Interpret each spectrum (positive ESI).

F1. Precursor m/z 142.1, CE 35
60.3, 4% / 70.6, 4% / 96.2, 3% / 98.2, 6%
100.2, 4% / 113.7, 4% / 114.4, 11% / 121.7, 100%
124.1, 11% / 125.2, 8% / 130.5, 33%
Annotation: Ion formula probably C6H12N3O+. This spectrum alone may not be enough to confirm it. RT 15.6 min.

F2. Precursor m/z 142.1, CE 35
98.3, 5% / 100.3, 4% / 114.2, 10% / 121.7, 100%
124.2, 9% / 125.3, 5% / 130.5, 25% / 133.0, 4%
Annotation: Ion formula probably C6H12N3O+. This spectrum alone may not be enough to confirm it. RT 15.8 min.

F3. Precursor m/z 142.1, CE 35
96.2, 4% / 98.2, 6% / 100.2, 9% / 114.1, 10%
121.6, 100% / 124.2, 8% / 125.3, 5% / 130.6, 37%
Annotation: Ion formula probably C6H12N3O+. This spectrum alone may not be enough to confirm it. RT 15.8 min.

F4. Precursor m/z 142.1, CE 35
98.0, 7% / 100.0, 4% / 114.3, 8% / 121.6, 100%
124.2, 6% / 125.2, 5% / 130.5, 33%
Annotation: Ion formula probably C6H12N3O+. This spectrum alone may not be enough to confirm it. RT 15.8 min.

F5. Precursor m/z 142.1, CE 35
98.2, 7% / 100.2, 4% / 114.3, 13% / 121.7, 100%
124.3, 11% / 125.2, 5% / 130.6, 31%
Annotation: Ion formula probably C6H12N3O+. This spectrum alone may not be enough to confirm it. RT 15.9 min.

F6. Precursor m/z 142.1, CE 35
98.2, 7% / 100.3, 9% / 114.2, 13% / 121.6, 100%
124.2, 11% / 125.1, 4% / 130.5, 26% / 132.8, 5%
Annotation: Ion formula probably C6H12N3O+. This spectrum alone may not be enough to confirm it. RT 15.9 min.

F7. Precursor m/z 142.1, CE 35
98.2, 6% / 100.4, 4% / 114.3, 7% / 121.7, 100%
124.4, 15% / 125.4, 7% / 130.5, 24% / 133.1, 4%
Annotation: Ion formula probably C6H12N3O+. This spectrum alone may not be enough to confirm it. RT 16.0 min.

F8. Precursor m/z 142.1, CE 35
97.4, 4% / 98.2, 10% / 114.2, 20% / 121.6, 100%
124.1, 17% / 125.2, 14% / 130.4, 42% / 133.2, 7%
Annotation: Ion formula probably C6H12N3O+. This spectrum alone may not be enough to confirm it. RT 16.0 min.

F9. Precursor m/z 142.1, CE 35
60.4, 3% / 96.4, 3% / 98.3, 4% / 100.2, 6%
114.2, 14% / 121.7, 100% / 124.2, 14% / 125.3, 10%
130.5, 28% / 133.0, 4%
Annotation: Ion formula probably C6H12N3O+. This spectrum alone may not be enough to confirm it. RT 16.0 min.

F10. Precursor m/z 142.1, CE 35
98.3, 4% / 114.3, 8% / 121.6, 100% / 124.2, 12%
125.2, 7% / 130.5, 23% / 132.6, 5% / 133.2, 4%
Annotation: Ion formula probably C6H12N3O+. This spectrum alone may not be enough to confirm it. RT 16.1 min.

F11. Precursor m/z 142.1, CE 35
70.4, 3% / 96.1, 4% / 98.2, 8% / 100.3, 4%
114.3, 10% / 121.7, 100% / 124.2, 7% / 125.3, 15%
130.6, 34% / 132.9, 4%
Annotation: Ion formula probably C6H12N3O+. This spectrum alone may not be enough to confirm it. RT 16.1 min.

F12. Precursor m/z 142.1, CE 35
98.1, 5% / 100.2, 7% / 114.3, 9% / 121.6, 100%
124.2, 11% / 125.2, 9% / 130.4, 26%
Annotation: Ion formula probably C6H12N3O+. This spectrum alone may not be enough to confirm it. RT 16.3 min.

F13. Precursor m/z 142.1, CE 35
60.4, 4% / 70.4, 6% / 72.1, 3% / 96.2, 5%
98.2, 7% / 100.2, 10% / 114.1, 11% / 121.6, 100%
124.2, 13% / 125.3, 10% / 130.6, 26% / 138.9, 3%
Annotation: Ion formula probably C6H12N3O+. This spectrum alone may not be enough to confirm it. RT 16.3 min.

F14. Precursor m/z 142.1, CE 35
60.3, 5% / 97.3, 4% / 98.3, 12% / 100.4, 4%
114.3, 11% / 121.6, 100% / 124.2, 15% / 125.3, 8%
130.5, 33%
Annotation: Ion formula probably C6H12N3O+. This spectrum alone may not be enough to confirm it. RT 16.5 min.

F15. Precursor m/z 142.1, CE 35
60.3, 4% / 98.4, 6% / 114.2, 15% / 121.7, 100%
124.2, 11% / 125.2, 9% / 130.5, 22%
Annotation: Ion formula probably C6H12N3O+. This spectrum alone may not be enough to confirm it. RT 16.5 min.

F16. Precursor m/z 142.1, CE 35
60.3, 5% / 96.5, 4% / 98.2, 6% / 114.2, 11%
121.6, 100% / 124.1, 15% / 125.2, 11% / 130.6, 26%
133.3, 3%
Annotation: Ion formula probably C6H12N3O+. This spectrum alone may not be enough to confirm it. RT 16.6 min.

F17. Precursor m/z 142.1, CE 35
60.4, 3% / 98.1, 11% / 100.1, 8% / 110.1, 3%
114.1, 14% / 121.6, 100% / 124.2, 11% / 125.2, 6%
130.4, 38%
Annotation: Ion formula probably C6H12N3O+. This spectrum alone may not be enough to confirm it. The spectrum may be mixed. RT 16.6 min.

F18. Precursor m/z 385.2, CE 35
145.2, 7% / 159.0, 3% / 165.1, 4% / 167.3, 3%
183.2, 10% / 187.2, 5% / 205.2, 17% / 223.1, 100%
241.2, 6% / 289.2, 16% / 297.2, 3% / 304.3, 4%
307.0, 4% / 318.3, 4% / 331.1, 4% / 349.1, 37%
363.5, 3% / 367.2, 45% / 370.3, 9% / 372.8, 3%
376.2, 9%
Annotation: Ion formula probably C17H30NaO8+. This spectrum alone may not be enough to confirm it. RT 16.7 min.

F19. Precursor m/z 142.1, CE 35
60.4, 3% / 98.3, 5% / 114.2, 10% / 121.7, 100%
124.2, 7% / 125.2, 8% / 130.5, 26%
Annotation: Ion formula probably C6H12N3O+. This spectrum alone may not be enough to confirm it. RT 16.7 min.

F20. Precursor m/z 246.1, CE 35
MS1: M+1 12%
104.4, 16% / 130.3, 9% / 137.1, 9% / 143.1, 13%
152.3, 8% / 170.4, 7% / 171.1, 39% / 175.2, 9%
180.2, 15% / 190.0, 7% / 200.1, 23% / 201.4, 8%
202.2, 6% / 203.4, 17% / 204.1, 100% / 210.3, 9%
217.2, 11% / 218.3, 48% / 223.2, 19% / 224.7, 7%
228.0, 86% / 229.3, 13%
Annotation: Ion formula probably C13H16N3O2+. This spectrum alone may not be enough to confirm it. RT 16.9 min.

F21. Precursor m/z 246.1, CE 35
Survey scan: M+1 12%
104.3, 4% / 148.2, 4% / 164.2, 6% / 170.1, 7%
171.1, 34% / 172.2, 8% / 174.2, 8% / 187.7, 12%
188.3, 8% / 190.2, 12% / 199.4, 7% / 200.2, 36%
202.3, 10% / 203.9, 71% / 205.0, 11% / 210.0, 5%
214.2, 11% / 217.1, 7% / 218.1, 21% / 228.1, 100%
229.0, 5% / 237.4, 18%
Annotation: Ion formula probably C13H16N3O2+. This spectrum alone may not be enough to confirm it. RT 16.9 min.

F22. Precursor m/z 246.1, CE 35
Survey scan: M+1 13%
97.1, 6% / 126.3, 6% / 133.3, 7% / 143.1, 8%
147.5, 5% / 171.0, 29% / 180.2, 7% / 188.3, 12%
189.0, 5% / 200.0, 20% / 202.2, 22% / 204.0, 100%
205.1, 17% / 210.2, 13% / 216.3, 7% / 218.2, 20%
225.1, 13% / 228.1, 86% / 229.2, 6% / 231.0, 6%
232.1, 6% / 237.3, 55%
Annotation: Ion formula probably C13H16N3O2+. This spectrum alone may not be enough to confirm it. RT 17.0 min.

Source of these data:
Organism listed for the study: Spinacia oleracea
Acquired on: LTQ-FT (Thermo Fisher Scientific)
Run details: tissue: leaf; organism: Spinacia oleracea; cultivar: Kurohaminstarland
Dataset: Comparison of leaf metabolites among spinach varieties
Repository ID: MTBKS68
